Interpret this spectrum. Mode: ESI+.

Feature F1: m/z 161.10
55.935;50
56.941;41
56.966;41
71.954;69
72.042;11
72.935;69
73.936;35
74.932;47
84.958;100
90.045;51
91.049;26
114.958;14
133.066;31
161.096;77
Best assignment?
Reads as inorganic or metal-containing ion. This scan alone may not settle the call. tR 354 s.

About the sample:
Instrument: ABI Sciex 5600 TripleTOF
Sample: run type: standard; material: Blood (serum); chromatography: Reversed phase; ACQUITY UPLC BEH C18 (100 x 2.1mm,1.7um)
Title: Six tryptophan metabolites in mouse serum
